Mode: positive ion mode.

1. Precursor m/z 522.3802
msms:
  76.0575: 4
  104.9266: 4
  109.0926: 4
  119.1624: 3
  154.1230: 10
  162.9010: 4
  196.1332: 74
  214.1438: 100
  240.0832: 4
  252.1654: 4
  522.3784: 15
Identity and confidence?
Small ions: 154.1230 C9H16NO+. Ranked ion formulas (unconfirmed): C30H52NO6+ 0.10. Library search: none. It comes off at 275 s.

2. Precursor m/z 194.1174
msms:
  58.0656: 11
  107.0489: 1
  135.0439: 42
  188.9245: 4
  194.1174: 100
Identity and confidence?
Tentatively (4-carboxyphenyl)methyl-trimethylazanium, C[N+](C)(C)Cc1ccc(C(=O)O)cc1 (C11H16NO2, [M]+). Confidence 0.58. It comes off at 123 s.
Candidates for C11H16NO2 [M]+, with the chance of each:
- (4-carboxyphenyl)methyl-trimethylazanium, C[N+](C)(C)Cc1ccc(C(=O)O)cc1, p=58%
- (3-carboxyphenyl)methyl-trimethylazanium, C[N+](C)(C)Cc1cccc(C(=O)O)c1, p=6%
- none of these, p=36%
Annotated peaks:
- 194.1174 C11H16NO2+ (precursor)
- 135.0439 C8H7O2+ (C3H9N lost)
- 58.0656 C3H8N+

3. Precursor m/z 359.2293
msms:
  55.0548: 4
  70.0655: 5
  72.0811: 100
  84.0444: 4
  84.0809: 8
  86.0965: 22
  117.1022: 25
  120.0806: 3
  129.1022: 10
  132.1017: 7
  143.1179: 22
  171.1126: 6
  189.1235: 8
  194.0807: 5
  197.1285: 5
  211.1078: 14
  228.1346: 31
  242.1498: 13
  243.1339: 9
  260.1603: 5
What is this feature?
[M+H]+ of C16H30N4O5; a weak lead is Leu-Gln-Val, CC(C)CC(N)C(=O)NC(CCC(N)=O)C(=O)NC(C(=O)O)C(C)C or something close to it. Confidence 0.52. It comes off at 132 s.
Candidates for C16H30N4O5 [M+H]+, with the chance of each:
- Leu-Gln-Val, CC(C)CC(N)C(=O)NC(CCC(N)=O)C(=O)NC(C(=O)O)C(C)C, p=7%
- Val-Gln-Ile, CCC(C)C(NC(=O)C(CCC(N)=O)NC(=O)C(N)C(C)C)C(=O)O, p=5%
- Val-Gln-Leu, CC(C)CC(NC(=O)C(CCC(N)=O)NC(=O)C(N)C(C)C)C(=O)O, p=4%
- none of these, p=84%
Annotated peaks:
- 260.1603 C11H22N3O4+ (C5H9NO lost)
- 243.1339 C11H19N2O4+
- 242.1498 C11H20N3O3+
- 228.1346 C10H18N3O3+
- 211.1078 C10H15N2O3+
- 197.1285 C10H17N2O2+
- 194.0807 C10H12NO3+
- 189.1235 C8H17N2O3+
- 171.1126 C8H15N2O2+
- 143.1179 C7H15N2O+
- 132.1017 C6H14NO2+
- 129.1022 C6H13N2O+
- 117.1022 C5H13N2O+
- 86.0965 C5H12N+
- 84.0809 C5H10N+
- 84.0444 C4H6NO+
- 72.0811 C4H10N+
- 70.0655 C4H8N+

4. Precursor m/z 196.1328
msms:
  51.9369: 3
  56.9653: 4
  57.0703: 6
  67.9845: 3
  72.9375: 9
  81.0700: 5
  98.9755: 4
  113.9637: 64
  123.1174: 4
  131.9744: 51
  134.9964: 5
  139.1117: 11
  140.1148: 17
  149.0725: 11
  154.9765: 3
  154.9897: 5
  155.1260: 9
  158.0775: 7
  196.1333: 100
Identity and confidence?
Best ion formula, uncertain: C11H18NO2+. Possibly formed in the source. Much of the strong signal is not assigned to this ion. It comes off at 311 s.

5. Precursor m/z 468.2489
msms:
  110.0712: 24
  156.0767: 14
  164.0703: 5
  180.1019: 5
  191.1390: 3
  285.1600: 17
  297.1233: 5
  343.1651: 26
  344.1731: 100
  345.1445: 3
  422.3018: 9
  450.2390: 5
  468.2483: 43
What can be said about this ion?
Best ion formula, uncertain: C26H34N3O5+. A better scan would help confirm this. Confidence 0.71. It comes off at 204 s.
Annotated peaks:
- 468.2483 C26H34N3O5+ (precursor)
- 450.2390 C26H32N3O4+ (H2O lost)
- 344.1731 C19H24N2O4+•
- 343.1651 C19H23N2O4+
- 297.1233 C17H17N2O3+
- 285.1600 C17H21N2O2+
- 180.1019 C10H14NO2+
- 164.0703 C9H10NO2+
- 156.0767 C6H10N3O2+
- 110.0712 C5H8N3+

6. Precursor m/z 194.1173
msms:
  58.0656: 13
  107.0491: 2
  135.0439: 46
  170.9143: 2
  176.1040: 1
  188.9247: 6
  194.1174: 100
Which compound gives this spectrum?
Tentatively (4-carboxyphenyl)methyl-trimethylazanium, C[N+](C)(C)Cc1ccc(C(=O)O)cc1 (C11H16NO2, [M]+). Confidence 0.57. It comes off at 92 s.
Candidates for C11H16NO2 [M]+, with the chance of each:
- (4-carboxyphenyl)methyl-trimethylazanium, C[N+](C)(C)Cc1ccc(C(=O)O)cc1, p=57%
- (3-carboxyphenyl)methyl-trimethylazanium, C[N+](C)(C)Cc1cccc(C(=O)O)c1, p=6%
- none of these, p=37%
Annotated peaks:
- 194.1174 C11H16NO2+ (precursor)
- 135.0439 C8H7O2+ (C3H9N lost)
- 107.0491 C7H7O+ (C4H9NO lost)
- 58.0656 C3H8N+

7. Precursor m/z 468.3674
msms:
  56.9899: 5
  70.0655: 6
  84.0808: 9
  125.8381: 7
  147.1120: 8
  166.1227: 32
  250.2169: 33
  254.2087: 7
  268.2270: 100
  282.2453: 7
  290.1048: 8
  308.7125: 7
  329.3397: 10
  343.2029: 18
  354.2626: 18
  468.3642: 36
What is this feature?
Small ions: 166.1227 C10H16NO+, 84.0808 C5H10N+, 70.0655 C4H8N+. Ranked ion formulas (unconfirmed): C27H50NO5+ 0.49. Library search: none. It comes off at 269 s.

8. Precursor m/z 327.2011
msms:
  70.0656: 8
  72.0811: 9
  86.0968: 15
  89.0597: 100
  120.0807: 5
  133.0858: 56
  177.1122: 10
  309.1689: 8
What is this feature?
Small ions: 133.0858 C6H13O3+, 89.0597 C4H9O2+, 86.0968 C5H12N+, 72.0811 C4H10N+, 70.0656 C4H8N+. No confident formula. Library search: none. It comes off at 148 s.

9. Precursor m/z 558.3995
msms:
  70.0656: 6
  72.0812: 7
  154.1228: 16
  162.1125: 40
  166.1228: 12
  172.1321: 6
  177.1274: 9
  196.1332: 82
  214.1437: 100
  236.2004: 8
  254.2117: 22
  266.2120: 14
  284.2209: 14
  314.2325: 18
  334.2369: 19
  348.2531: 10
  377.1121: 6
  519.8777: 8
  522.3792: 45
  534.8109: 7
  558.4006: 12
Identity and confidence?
Mass differences fit 2 H2O to 522.3792. Ranked ion formulas (unconfirmed): C30H56NO8+ 0.66. Assuming C30H56NO8+: fragment formulas: 522.3792 C30H52NO6+, 314.2325 C17H32NO4+, 266.2120 C16H28NO2+, 254.2117 C15H28NO2+, 236.2004 C15H26NO+, 214.1437 C11H20NO3+, 196.1332 C11H18NO2+, 177.1274 C12H17O+, 166.1228 C10H16NO+, 162.1125 C7H16NO3+, 154.1228 C9H16NO+, 72.0812 C4H10N+, 70.0656 C4H8N+. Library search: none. It comes off at 219 s.

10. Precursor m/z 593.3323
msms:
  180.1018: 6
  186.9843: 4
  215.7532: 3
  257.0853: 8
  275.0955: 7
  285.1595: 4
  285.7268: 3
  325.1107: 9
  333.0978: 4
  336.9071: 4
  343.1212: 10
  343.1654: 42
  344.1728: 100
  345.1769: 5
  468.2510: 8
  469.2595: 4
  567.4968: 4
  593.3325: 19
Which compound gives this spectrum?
C33H45N4O6+; most likely C33H44N4O6 as [M+H]+. No structure assigned. Class: Tetrapyrroles and derivatives. Confidence 0.71. It comes off at 218 s.
Candidates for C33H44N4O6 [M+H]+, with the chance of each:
- CCC1=C(C)C(Cc2[nH]c(C=C3N=C(CC4NC(=O)C(C)C4CC)C(C)=C3CCC(=O)O)c(CCC(=O)O)c2C)NC1=O (in silico), p=16%
- none of these, p=84%
Annotated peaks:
- 593.3325 C33H45N4O6+ (precursor)
- 344.1728 C19H24N2O4+•
- 343.1654 C19H23N2O4+
- 285.1595 C17H21N2O2+
- 180.1018 C10H14NO2+

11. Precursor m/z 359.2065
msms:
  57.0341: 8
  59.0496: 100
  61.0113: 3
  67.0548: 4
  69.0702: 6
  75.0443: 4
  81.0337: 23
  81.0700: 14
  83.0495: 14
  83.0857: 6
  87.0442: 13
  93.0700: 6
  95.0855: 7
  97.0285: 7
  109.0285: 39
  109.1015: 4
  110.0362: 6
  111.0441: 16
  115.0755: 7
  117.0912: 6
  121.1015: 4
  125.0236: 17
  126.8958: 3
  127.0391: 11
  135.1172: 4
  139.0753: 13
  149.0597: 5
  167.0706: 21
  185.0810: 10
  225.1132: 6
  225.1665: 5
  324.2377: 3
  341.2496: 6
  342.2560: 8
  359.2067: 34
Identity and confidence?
C18H31O7+; most likely C18H30O7 as [M+H]+. No structure assigned. Confidence 0.78. It comes off at 310 s.
Annotated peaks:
- 359.2067 C18H31O7+ (precursor)
- 185.0810 C9H13O4+
- 167.0706 C9H11O3+
- 149.0597 C9H9O2+
- 139.0753 C8H11O2+
- 127.0391 C6H7O3+
- 125.0236 C6H5O3+
- 117.0912 C6H13O2+
- 115.0755 C6H11O2+
- 111.0441 C6H7O2+
- 109.0285 C6H5O2+
- 97.0285 C5H5O2+
- 95.0855 C7H11+
- 93.0700 C7H9+
- 87.0442 C4H7O2+
- 83.0857 C6H11+
- 83.0495 C5H7O+
- 81.0700 C6H9+
- 81.0337 C5H5O+
- 75.0443 C3H7O2+
- 69.0702 C5H9+
- 59.0496 C3H7O+
- 57.0341 C3H5O+

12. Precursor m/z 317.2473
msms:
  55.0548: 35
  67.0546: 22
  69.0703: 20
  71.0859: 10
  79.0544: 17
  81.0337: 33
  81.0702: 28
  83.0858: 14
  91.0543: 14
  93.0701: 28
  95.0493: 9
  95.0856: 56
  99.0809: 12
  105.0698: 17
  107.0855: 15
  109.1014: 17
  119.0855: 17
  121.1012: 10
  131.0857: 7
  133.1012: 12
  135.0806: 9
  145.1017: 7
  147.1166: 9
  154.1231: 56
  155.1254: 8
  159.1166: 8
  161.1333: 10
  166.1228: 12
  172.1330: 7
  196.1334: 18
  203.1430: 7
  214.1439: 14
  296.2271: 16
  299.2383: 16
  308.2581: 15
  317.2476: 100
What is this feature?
Composition C21H33O2+; not identified further. Confidence 0.99. It comes off at 283 s.
Candidates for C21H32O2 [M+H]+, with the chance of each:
- CCCCCC(=O)C=CC=CCCCCCCCc1ccco1 (in silico), p=11%
- none of these, p=89%
Annotated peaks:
- 317.2476 C21H33O2+ (precursor)
- 203.1430 C14H19O+
- 161.1333 C12H17+
- 159.1166 C12H15+
- 147.1166 C11H15+
- 145.1017 C11H13+
- 135.0806 C9H11O+
- 133.1012 C10H13+
- 131.0857 C10H11+
- 121.1012 C9H13+
- 119.0855 C9H11+
- 109.1014 C8H13+
- 107.0855 C8H11+
- 105.0698 C8H9+
- 99.0809 C6H11O+
- 95.0856 C7H11+
- 95.0493 C6H7O+
- 93.0701 C7H9+
- 91.0543 C7H7+
- 83.0858 C6H11+
- 81.0702 C6H9+
- 81.0337 C5H5O+
- 79.0544 C6H7+
- 71.0859 C5H11+
- 69.0703 C5H9+
- 67.0546 C5H7+
- 55.0548 C4H7+

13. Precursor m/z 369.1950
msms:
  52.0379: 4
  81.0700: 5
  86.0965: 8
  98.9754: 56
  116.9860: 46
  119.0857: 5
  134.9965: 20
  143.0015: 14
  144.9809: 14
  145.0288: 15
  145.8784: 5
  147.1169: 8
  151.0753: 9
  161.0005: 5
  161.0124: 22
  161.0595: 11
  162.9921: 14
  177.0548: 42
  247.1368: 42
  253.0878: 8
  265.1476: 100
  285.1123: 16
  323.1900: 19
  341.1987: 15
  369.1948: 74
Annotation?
Probably not a sample metabolite as such: calcium adduct ion, CaC18H33O5+. Confidence 0.67. It comes off at 305 s.

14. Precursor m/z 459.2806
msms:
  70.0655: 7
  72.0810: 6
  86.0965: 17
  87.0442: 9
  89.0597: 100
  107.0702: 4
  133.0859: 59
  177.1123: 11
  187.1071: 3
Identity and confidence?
Small ions: 133.0859 C6H13O3+, 89.0597 C4H9O2+, 87.0442 C4H7O2+, 86.0965 C5H12N+, 72.0810 C4H10N+, 70.0655 C4H8N+. Ranked ion formulas (unconfirmed): C21H39N4O7+ 0.26. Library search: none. It comes off at 170 s.

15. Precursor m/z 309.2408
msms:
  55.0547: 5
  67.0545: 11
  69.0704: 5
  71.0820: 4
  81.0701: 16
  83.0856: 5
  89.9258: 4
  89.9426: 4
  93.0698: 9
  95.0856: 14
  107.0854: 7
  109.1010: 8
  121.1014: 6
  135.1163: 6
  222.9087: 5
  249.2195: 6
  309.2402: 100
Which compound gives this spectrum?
Mass differences fit C2H4O2 to 249.2195. Small ions: 135.1163 C10H15+, 121.1014 C9H13+, 109.1010 C8H13+, 107.0854 C8H11+, 95.0856 C7H11+, 93.0698 C7H9+, 83.0856 C6H11+, 81.0701 C6H9+, 69.0704 C5H9+, 67.0545 C5H7+, 55.0547 C4H7+. No confident formula. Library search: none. It comes off at 324 s.

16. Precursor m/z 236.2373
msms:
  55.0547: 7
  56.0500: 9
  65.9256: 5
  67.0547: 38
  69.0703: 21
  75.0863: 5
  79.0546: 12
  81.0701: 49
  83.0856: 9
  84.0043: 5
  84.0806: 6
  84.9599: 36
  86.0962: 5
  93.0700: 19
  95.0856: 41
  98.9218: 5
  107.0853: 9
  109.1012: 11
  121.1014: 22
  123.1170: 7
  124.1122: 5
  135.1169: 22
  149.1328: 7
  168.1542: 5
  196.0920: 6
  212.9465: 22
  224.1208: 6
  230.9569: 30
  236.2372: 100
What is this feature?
C16H30N+; most likely C16H29N as [M+H]+. No structure assigned. Confidence 0.78. It comes off at 281 s.
Candidates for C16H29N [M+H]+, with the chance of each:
- CCCCC=CC=CC=CCCCCCCN (in silico), p=12%
- none of these, p=88%
Annotated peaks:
- 236.2372 C16H30N+ (precursor)
- 149.1328 C11H17+ (C5H13N lost)
- 135.1169 C10H15+
- 124.1122 C8H14N+
- 123.1170 C9H15+
- 121.1014 C9H13+
- 109.1012 C8H13+
- 107.0853 C8H11+
- 95.0856 C7H11+
- 93.0700 C7H9+
- 86.0962 C5H12N+
- 84.0806 C5H10N+
- 83.0856 C6H11+
- 81.0701 C6H9+
- 79.0546 C6H7+
- 69.0703 C5H9+
- 67.0547 C5H7+
- 56.0500 C3H6N+
- 55.0547 C4H7+

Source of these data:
Organism: Homo sapiens
MS platform: Q Exactive
Run details: treatment: Rox diet; material: feces; time: 14 days after diet start; clinical group: rheumatoid arthritis
Study: Pilot Data - Human Rheumatoid arthritis
Repository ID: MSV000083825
